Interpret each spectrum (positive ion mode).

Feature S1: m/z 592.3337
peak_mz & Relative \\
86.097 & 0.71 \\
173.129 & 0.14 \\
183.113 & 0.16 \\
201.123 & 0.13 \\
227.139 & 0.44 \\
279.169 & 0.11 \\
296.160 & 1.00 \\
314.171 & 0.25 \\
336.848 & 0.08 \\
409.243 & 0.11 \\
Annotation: Best ion formula, uncertain: C29H46N5O8+. It comes off at 6.0 min.
Annotated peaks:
- m/z 86.097 C5H12N+
- m/z 173.129 C8H17N2O2+
- m/z 183.113 C9H15N2O2+
- m/z 201.123 C9H17N2O3+
- m/z 227.139 C11H19N2O3+
- m/z 296.160 C14H22N3O4+
- m/z 314.171 C14H24N3O5+
- m/z 409.243 C20H33N4O5+

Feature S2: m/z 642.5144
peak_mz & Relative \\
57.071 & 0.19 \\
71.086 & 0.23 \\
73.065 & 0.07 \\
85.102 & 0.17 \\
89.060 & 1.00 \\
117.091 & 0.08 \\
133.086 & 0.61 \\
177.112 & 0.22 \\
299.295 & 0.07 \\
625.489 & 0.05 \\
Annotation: [M+NH4]+ of C33H68O10; a weak lead is CCCCCCCCCCCCCCCOCCOCCOCCOCCOCCOCCOCCOCCOCCO or something close to it. Class: Organooxygen compounds. It comes off at 8.0 min.
Annotated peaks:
- m/z 57.071 C4H9+
- m/z 71.086 C5H11+
- m/z 73.065 C4H9O+
- m/z 85.102 C6H13+
- m/z 89.060 C4H9O2+
- m/z 117.091 C6H13O2+
- m/z 133.086 C6H13O3+
- m/z 177.112 C8H17O4+
- m/z 299.295 C19H39O2+
- m/z 625.489 C33H69O10+ (NH3 lost)
Candidates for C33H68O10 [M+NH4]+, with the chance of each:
- CCCCCCCCCCCCCCCOCCOCCOCCOCCOCCOCCOCCOCCOCCO 57%
- none of these 43%

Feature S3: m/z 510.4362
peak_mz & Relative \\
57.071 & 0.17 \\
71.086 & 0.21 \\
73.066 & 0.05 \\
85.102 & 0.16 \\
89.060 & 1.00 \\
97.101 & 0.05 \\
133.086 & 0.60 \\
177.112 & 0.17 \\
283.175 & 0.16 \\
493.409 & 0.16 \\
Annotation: [M+NH4]+ of C27H56O7; a weak lead is CCCCCCCCCCCCCCCOCCOCCOCCOCCOCCOCCO or something close to it. Class: Organooxygen compounds. It comes off at 8.2 min.
Annotated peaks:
- m/z 57.071 C4H9+
- m/z 71.086 C5H11+
- m/z 73.066 C4H9O+
- m/z 85.102 C6H13+
- m/z 97.101 C7H13+
- m/z 283.175 C12H27O7+
- m/z 493.409 C27H57O7+ (NH3 lost)
Candidates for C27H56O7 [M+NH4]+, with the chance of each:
- CCCCCCCCCCCCCCCOCCOCCOCCOCCOCCOCCO 64%
- none of these 36%

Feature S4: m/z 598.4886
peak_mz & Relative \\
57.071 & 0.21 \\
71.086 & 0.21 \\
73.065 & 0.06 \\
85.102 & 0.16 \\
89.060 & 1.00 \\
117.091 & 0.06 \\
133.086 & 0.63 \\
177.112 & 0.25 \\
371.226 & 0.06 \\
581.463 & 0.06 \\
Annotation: [M+NH4]+ of C31H64O9; a weak lead is CCCCCCCCCCCCCCCOCCOCCOCCOCCOCCOCCOCCOCCO or something close to it. It comes off at 8.1 min.
Annotated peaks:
- m/z 57.071 C4H9+
- m/z 71.086 C5H11+
- m/z 73.065 C4H9O+
- m/z 85.102 C6H13+
- m/z 117.091 C6H13O2+
- m/z 371.226 C16H35O9+
- m/z 581.463 C31H65O9+ (NH3 lost)
Candidates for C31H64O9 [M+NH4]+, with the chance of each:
- CCCCCCCCCCCCCCCOCCOCCOCCOCCOCCOCCOCCOCCO 64%
- none of these 36%

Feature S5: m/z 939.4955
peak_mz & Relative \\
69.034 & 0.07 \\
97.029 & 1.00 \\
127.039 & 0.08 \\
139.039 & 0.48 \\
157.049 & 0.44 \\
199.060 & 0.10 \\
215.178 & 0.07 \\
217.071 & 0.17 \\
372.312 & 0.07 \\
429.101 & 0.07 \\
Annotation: Best ion formula, uncertain: C48H75O18+. It comes off at 7.2 min.
Annotated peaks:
- m/z 69.034 C4H5O+
- m/z 97.029 C5H5O2+
- m/z 127.039 C6H7O3+
- m/z 139.039 C7H7O3+
- m/z 157.049 C7H9O4+
- m/z 199.060 C9H11O5+
- m/z 217.071 C9H13O6+
- m/z 429.101 C18H21O12+

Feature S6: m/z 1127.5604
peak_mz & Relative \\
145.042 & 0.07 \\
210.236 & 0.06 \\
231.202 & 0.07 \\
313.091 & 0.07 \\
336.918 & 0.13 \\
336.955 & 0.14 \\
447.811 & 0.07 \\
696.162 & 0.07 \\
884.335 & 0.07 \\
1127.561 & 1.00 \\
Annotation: Ion formula C54H88NaO23+; adduct and structure open. This ion alone may not settle the call. It comes off at 6.7 min.

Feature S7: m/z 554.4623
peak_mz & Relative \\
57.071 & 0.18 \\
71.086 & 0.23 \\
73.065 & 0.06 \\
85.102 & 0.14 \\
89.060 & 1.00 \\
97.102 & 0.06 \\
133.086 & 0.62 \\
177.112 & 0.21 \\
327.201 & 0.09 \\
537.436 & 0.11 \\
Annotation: [M+NH4]+ of C29H60O8; a weak lead is CCCCCCCCCCCCCCCOCCOCCOCCOCCOCCOCCOCCO or something close to it. Class: Organooxygen compounds. It comes off at 8.2 min.
Annotated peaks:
- m/z 57.071 C4H9+
- m/z 71.086 C5H11+
- m/z 73.065 C4H9O+
- m/z 85.102 C6H13+
- m/z 97.102 C7H13+
- m/z 327.201 C14H31O8+
- m/z 537.436 C29H61O8+ (NH3 lost)
Candidates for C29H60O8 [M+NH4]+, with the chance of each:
- CCCCCCCCCCCCCCCOCCOCCOCCOCCOCCOCCOCCO 65%
- none of these 35%

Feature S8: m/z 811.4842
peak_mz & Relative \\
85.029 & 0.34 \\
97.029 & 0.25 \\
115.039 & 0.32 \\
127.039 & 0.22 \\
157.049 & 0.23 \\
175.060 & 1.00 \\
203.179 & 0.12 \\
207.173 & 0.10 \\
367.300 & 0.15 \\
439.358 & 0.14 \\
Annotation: Ion C43H71O14+, likely [M+H]+ of C43H70O14; structure open. It comes off at 6.4 min.
Annotated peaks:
- m/z 85.029 C4H5O2+
- m/z 97.029 C5H5O2+
- m/z 115.039 C5H7O3+
- m/z 127.039 C6H7O3+
- m/z 157.049 C7H9O4+
- m/z 175.060 C7H11O5+
- m/z 203.179 C15H23+
- m/z 207.173 C14H23O+
- m/z 367.300 C26H39O+
- m/z 439.358 C30H47O2+

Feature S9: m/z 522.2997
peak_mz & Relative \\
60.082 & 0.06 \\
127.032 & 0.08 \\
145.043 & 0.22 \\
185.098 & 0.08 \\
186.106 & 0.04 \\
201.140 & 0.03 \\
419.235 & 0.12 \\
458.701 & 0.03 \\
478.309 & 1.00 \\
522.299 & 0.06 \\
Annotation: Mass differences fit CO2 to 478.309. Fragments with one fitting formula: 60.082 C3H10N+. Ranked ion formulas (unconfirmed): C27H44N3O5S+ (75% of fragment height). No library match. It comes off at 5.7 min.

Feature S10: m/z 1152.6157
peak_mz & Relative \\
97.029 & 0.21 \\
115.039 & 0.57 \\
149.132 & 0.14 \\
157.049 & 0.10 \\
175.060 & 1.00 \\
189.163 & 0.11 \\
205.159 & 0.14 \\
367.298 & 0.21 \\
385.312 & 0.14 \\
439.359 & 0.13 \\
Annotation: Fragments with one fitting formula: 149.132 C11H17+, 115.039 C5H7O3+, 97.029 C5H5O2+. No formula scored well. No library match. It comes off at 5.8 min.

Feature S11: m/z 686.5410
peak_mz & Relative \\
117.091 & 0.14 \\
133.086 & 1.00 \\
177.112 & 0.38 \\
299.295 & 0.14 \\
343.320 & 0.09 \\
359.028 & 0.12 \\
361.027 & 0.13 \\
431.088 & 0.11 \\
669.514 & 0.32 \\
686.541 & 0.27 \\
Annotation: Ion C35H76NO11+, likely [M+NH4]+ of C35H72O11; structure open. Class: Organooxygen compounds. It comes off at 7.9 min.
Annotated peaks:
- m/z 117.091 C6H13O2+
- m/z 133.086 C6H13O3+
- m/z 177.112 C8H17O4+
- m/z 299.295 C19H39O2+
- m/z 343.320 C21H43O3+
- m/z 669.514 C35H73O11+ (NH3 lost)
- m/z 686.541 precursor
Candidates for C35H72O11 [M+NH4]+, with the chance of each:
- CCCCCCCCCCCCCCCOCCOCCOCCOCCOCCOCCOCCOCCOCCOCCO 52%
- none of these 48%

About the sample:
Organism: Asplenium musifolium
Mass spectrometer: Orbitrap Fusion
Setting: botanical garden, adult live plants
Material: stem
Title: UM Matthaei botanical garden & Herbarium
